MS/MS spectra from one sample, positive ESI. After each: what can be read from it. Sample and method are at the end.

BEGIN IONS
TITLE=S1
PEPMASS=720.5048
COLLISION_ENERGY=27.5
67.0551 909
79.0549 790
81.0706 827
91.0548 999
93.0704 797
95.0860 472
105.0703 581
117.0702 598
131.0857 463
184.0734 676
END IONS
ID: Small ions: 131.0857 C10H11+, 117.0702 C9H9+, 105.0703 C8H9+, 95.0860 C7H11+, 93.0704 C7H9+, 91.0548 C7H7+, 81.0706 C6H9+, 79.0549 C6H7+. Possible markers: 91.0548 (benzyl or tropylium).

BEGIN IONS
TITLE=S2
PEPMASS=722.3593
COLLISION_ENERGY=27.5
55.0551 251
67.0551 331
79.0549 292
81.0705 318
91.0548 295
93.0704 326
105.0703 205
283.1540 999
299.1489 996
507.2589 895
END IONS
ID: Candidate ion formulas, none certain: C33H56NO16+ (77% of fragment height). If right, neutral C33H52O16, [M+NH4]+. If C33H56NO16+: main product ions: 299.1489 C15H23O6+, 283.1540 C15H23O5+, 105.0703 C8H9+, 93.0704 C7H9+, 91.0548 C7H7+, 81.0705 C6H9+, 79.0549 C6H7+, 67.0551 C5H7+, 55.0551 C4H7+.

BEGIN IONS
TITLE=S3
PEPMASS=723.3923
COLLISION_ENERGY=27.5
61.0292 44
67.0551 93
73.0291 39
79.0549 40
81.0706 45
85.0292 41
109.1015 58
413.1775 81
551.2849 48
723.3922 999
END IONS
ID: Small ions: 109.1015 C8H13+, 81.0706 C6H9+, 79.0549 C6H7+, 73.0291 C3H5O2+.

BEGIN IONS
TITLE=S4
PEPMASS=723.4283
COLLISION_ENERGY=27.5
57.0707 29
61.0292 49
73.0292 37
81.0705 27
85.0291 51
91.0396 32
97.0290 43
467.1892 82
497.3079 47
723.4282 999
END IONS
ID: Small ions: 97.0290 C5H5O2+, 91.0396 C3H7O3+, 85.0291 C4H5O2+, 81.0705 C6H9+.

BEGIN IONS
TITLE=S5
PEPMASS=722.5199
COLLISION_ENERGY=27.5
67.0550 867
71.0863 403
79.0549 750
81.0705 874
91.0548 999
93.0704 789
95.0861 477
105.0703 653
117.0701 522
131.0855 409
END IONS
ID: Small ions: 131.0855 C10H11+, 117.0701 C9H9+, 105.0703 C8H9+, 95.0861 C7H11+, 93.0704 C7H9+, 91.0548 C7H7+, 81.0705 C6H9+, 79.0549 C6H7+. Possible markers: 91.0548 (benzyl or tropylium).

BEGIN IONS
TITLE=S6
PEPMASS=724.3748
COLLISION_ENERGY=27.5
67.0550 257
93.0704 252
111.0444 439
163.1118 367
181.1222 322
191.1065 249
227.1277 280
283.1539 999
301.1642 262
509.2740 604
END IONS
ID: Small ions: 163.1118 C11H15O+, 111.0444 C6H7O2+, 93.0704 C7H9+. Candidate ion formulas, none certain: C46H50N3O5+ (95% of fragment height).

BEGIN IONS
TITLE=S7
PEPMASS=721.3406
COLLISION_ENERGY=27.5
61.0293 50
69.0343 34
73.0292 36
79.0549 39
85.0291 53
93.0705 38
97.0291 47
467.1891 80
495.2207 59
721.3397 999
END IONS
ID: Best ion formula, uncertain: C35H54NaO14+. Estimated probability 0.63.
Peak assignments: 61.0293 = C2H5O2+; 69.0343 = C4H5O+; 73.0292 = C3H5O2+; 79.0549 = C6H7+; 85.0291 = C4H5O2+; 93.0705 = C7H9+; 97.0291 = C5H5O2+; 467.1891 = C21H32NaO10+; 495.2207 = C23H36NaO10+; 721.3397 = C35H54NaO14+ precursor

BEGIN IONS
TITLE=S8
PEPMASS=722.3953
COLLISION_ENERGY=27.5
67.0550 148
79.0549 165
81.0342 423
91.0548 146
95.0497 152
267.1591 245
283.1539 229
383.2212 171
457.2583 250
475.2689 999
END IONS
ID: Best ion formula, uncertain: C34H60NO15+. Estimated probability 0.63.
Peak assignments: 67.0550 = C5H7+; 79.0549 = C6H7+; 81.0342 = C5H5O+; 91.0548 = C7H7+; 95.0497 = C6H7O+; 267.1591 = C15H23O4+; 283.1539 = C15H23O5+

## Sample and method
Species named by the depositors: Lygodium japonicum
Mass spectrometer: Q Exactive
Project: Reference metabolome of Lygodium japonicum, several tissues, redundant spectra removed
